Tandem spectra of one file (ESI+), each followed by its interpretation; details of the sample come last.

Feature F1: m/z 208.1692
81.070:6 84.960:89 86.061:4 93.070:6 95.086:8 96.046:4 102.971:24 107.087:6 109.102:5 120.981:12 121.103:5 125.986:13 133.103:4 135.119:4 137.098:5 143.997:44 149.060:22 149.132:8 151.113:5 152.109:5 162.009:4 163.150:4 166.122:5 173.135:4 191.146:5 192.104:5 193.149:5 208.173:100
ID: Small ions: 166.122 C10H16NO+, 149.132 C11H17+, 109.102 C8H13+, 95.086 C7H11+, 93.070 C7H9+, 81.070 C6H9+. RT = 2.7 min

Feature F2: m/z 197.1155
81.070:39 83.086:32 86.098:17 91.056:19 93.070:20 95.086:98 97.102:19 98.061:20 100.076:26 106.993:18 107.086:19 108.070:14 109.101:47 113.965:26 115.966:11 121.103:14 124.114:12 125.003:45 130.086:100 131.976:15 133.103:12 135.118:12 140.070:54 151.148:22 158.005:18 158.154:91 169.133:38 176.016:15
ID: Small ions: 140.070 C7H10NO2+, 130.086 C6H12NO2+, 109.101 C8H13+, 97.102 C7H13+, 83.086 C6H11+. RT = 2.7 min

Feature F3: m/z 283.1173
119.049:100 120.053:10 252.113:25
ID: Formula candidates: C14H19O6+ (score 0.85, explains 60%). If right, neutral C14H18O6, [M+H]+. RT = 2.7 min

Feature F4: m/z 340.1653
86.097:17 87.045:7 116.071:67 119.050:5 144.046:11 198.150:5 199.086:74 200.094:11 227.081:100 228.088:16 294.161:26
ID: Likely formula C19H21N3O3 ([M+H]+, ion C19H22N3O3+). Estimated probability 0.83. RT = 2.7 min.
Fragment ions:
  86.097 C5H12N+
  116.071 C5H10NO2+
  119.050 C8H7O+
  199.086 C12H11N2O+
  200.094 C12H12N2O+•
  227.081 C13H11N2O2+
  294.161 C18H20N3O+

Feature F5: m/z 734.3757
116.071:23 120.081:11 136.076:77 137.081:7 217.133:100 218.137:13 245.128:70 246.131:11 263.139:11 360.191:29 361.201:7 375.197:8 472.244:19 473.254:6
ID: Small ions: 136.076 C8H10NO+, 120.081 C8H10N+, 116.071 C5H10NO2+. Often a marker: 136.076 (tyrosine immonium); isomers are possible. RT = 2.8 min

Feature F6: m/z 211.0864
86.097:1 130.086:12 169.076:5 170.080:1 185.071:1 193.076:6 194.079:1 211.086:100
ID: Ion formula C13H11N2O+; adduct and structure open. RT = 2.7 min

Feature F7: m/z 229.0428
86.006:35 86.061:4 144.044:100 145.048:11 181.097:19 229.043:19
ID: Tentatively Indothiazinone, O=C(c1nccs1)c1c[nH]c2ccccc12 (C12H8N2OS, [M+H]+). The call may need more than this one scan. Estimated probability 0.56. RT = 2.7 min.
Fragment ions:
  86.006 C3H4NS+
  144.044 C9H6NO+
  229.043 C12H9N2OS+ (precursor)
Possible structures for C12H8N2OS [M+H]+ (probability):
  Indothiazinone, O=C(c1nccs1)c1c[nH]c2ccccc12 56%
  not listed 44%

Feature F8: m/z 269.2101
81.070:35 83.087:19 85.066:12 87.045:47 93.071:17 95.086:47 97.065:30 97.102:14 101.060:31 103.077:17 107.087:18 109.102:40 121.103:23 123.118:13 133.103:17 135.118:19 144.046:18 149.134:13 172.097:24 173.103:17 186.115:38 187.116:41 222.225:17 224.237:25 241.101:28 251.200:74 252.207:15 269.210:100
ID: Ion formula probably C16H29O3+. RT = 2.8 min

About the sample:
Organism: Rothia sp.
MS platform: Q-Exactive
Preparation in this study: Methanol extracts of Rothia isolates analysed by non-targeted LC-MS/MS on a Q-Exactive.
Strain: isolate 32
Extract: methanol
Study: Rothia Isolates
